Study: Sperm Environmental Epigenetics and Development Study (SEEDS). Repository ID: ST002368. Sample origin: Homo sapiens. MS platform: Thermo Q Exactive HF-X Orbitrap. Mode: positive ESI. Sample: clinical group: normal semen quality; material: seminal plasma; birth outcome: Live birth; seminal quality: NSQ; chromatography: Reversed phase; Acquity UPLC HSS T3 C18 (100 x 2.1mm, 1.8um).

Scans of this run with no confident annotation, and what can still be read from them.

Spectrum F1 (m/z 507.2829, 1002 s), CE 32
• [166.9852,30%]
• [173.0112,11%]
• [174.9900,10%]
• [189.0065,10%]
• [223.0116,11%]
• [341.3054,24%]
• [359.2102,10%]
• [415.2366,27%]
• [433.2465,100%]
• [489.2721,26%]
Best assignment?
Tentative formulas, best first: C23H44N2O8P+ (89% of fragment height). Losses from the precursor: H2O to 489.2721.

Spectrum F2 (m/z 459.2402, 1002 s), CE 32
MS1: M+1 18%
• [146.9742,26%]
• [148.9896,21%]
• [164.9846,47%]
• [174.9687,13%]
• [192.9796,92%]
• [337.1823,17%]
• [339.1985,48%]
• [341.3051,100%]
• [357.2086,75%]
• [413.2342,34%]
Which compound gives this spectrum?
Losses from the precursor: CH2O2 to 413.2342.

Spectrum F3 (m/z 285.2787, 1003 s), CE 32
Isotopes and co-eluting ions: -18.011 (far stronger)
• [55.0548,20%] = C4H7+
• [57.0703,84%] = C4H9+
• [69.0702,27%] = C5H9+
• [71.0855,61%] = C5H11+
• [83.0858,20%] = C6H11+
• [85.1015,39%] = C6H13+
• [89.0596,43%]
• [95.0863,19%] = C7H11+
• [103.0752,33%] = C5H11O2+
• [285.2781,100%] = C18H37O2+ precursor
Which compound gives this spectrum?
[M+H]+ of C18H36O2; a weak lead is stearic acid, CCCCCCCCCCCCCCCCCC(=O)O or something close to it. Class: Fatty Acyls.
Candidates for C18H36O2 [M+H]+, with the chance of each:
- stearic acid, CCCCCCCCCCCCCCCCCC(=O)O (51%)
- ethyl hexadecanoate, CCCCCCCCCCCCCCCC(=O)OCC (6%)
- something else (43%)

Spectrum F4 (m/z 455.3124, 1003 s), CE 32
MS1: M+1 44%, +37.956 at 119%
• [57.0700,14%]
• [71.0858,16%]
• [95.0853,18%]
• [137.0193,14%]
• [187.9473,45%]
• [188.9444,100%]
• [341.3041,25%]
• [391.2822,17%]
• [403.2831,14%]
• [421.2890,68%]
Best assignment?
Ion formula probably C27H44NaO4+. This ion alone may not settle the call. Some main peaks are unassigned, so the spectrum may be mixed.

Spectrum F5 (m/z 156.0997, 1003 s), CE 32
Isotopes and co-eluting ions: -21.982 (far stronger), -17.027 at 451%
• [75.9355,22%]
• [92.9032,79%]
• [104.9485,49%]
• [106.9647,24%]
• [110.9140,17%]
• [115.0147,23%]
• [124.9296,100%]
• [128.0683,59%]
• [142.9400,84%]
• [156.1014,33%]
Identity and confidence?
Losses from the precursor: C2H4 to 128.0683.

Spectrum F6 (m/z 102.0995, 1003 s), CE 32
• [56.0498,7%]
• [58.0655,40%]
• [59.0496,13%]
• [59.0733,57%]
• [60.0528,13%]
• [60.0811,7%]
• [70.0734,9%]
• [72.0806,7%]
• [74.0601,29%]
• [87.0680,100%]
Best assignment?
Not annotated. The spectrum may be mixed.

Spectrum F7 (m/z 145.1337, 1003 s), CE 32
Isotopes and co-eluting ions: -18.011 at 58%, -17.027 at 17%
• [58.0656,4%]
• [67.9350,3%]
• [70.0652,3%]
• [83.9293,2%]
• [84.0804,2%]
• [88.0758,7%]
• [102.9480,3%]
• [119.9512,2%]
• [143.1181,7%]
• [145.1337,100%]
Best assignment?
[M+H]+ of C7H16N2O, probably 2-(4-methylpiperazin-1-yl)ethanol, CN1CCN(CCO)CC1.

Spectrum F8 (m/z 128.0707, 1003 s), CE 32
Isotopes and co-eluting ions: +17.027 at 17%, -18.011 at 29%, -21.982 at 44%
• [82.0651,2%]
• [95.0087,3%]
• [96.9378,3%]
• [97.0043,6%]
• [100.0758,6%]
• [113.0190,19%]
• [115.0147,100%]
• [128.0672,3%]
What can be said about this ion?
Ion formula probably C6H10NO2+. The call may need more than this one scan. Some main peaks are unassigned, so the spectrum may be mixed.
